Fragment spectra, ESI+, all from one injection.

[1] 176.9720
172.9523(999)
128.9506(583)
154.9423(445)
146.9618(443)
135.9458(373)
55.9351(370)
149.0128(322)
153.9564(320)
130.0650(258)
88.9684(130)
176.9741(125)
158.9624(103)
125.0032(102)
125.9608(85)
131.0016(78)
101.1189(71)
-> Likely inorganic or metal-containing ion. (p = 0.80). Retention 0.7 min.

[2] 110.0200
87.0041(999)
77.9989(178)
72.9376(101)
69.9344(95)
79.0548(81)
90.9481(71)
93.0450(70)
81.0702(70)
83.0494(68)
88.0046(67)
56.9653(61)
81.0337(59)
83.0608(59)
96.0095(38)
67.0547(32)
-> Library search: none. No formula scored well. Retention 0.8 min.

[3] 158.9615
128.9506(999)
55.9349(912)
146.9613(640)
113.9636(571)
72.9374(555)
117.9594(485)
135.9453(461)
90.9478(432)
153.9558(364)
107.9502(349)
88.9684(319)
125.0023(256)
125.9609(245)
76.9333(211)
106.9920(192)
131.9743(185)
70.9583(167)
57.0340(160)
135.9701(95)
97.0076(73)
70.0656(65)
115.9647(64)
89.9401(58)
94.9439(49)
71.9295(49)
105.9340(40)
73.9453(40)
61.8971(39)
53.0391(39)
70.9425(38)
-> Likely inorganic or metal-containing ion. (p = 0.80). Retention 0.7 min.

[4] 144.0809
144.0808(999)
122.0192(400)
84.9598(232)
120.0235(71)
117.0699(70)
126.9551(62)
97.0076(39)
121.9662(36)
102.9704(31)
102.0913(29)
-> Likely inorganic or metal-containing ion. This scan alone may not settle the call. (p = 0.78). Retention 0.9 min.

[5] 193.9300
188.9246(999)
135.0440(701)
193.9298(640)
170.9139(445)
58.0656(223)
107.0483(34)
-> Likely inorganic or metal-containing ion. This scan alone may not settle the call. (p = 0.78). Retention 0.7 min.

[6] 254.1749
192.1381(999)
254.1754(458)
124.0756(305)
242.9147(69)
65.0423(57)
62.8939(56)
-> Likely formula C14H23NO3 ([M+H]+, ion C14H24NO3+). (p = 0.71). Retention 1.1 min.
Peaks:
m/z 254.1754 precursor
m/z 192.1381 C12H18NO+
m/z 124.0756 C7H10NO+
Possible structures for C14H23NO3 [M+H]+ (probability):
CC12CCC3(OCCO3)C(C)(C)C1CCNC2=O 0.06
O=C(CCC1OCCO1)C1CC2CCCC(C1)N2 0.04
CC12CCC3(OCCO3)C(C)(C)C1CCC2=NO 0.03
none of these 0.87

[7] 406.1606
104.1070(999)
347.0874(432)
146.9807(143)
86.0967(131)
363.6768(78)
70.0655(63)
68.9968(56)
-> A weak lead: LPC 7:1;O, C15H30NO8P, [M+Na]+. (p = 0.87). Retention 0.6 min.
Peaks:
m/z 347.0874 C12H21NaO8P+
m/z 104.1070 C5H14NO+
m/z 86.0967 C5H12N+
m/z 70.0655 C4H8N+
m/z 68.9968 C3HO2+

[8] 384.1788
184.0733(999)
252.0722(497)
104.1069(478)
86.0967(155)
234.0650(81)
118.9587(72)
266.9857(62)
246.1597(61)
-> A weak lead: LPC 7:1;O, C15H30NO8P, [M+H]+. (p = 0.83). Retention 0.7 min.
Peaks:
m/z 184.0733 C5H15NO4P+
m/z 104.1069 C5H14NO+
m/z 86.0967 C5H12N+

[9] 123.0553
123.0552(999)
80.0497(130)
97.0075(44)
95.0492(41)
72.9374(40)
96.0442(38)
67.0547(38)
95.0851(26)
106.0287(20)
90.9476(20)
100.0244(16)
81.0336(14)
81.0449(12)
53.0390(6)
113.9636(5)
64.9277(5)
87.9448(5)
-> Likely Nicotinamide, NC(=O)c1cccnc1 (C6H6N2O, [M+H]+). Class: Pyridines and derivatives. (p = 0.88). Retention 0.8 min.
Peaks:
m/z 123.0552 precursor
m/z 106.0287 C6H4NO+
m/z 96.0442 C5H6NO+
m/z 81.0449 C4H5N2+
m/z 81.0336 C5H5O+
m/z 80.0497 C5H6N+
m/z 67.0547 C5H7+
m/z 53.0390 C4H5+
Possible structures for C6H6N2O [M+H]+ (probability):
Nicotinamide, NC(=O)c1cccnc1 0.88
none of these 0.12

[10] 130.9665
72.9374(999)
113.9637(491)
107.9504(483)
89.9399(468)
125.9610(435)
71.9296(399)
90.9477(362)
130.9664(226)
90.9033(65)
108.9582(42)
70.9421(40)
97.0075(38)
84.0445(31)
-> Likely inorganic or metal-containing ion. (p = 0.80). Retention 1.1 min.

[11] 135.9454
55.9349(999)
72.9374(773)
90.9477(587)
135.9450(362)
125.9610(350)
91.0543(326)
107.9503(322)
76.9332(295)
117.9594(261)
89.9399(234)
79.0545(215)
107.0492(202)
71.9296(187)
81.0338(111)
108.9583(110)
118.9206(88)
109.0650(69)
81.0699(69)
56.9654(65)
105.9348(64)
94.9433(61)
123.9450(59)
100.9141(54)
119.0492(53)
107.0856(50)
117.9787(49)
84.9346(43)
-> Likely inorganic or metal-containing ion. (p = 0.80). Retention 1.0 min.

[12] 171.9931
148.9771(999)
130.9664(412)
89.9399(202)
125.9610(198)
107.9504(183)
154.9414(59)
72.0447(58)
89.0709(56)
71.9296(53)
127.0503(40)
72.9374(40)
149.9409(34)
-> Likely inorganic or metal-containing ion. (p = 0.80). Retention 0.6 min.

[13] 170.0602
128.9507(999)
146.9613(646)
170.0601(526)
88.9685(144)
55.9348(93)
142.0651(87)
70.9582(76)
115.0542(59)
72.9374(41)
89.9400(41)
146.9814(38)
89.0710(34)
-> The ion is C11H8NO+. Much of the strong signal is not assigned to this ion. Retention 0.9 min.

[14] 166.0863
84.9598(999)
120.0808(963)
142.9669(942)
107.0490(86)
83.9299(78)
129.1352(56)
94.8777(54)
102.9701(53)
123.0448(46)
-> The ion is C9H12NO2+. Much of the strong signal is not assigned to this ion. Retention 1.0 min.

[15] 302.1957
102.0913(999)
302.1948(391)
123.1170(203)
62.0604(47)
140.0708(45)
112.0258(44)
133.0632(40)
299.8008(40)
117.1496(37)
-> [M+H]+ of C15H27NO5; best candidate, uncertain: CC1(C)CC(OC(=O)CCC(=O)O)CC(C)(C)N1CCO. (p = 0.63). Retention 0.7 min.
Peaks:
m/z 302.1948 precursor
m/z 140.0708 C7H10NO2+
m/z 123.1170 C9H15+
m/z 102.0913 C5H12NO+
m/z 62.0604 C2H8NO+
Possible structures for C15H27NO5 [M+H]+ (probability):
CC1(C)CC(OC(=O)CCC(=O)O)CC(C)(C)N1CCO 0.63
CC1(C)CC(O)CC(C)(C)N1CCOC(=O)CCC(=O)O 0.05
CCON1C(C)(C)CC(OC(=O)CCC(=O)O)CC1(C)C 0.04
CC(O)N1C(C)(C)CC(OC(=O)CCC(=O)O)CC1(C)C 0.03
none of these 0.25

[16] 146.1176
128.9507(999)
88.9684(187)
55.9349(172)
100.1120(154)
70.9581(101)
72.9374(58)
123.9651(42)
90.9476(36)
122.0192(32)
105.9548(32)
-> The ion is C7H16NO2+. Much of the strong signal is not assigned to this ion. Retention 0.7 min.

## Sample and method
Organism or sample type: Mus musculus
Instrument: Q Exactive
Extract: methanol-water (1:1)
Method: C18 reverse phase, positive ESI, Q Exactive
Sex: female
Material: kidney
Dataset: ABX 3D Mouse Plates 17-21
Tags: Antibiotics, mouse models
Repository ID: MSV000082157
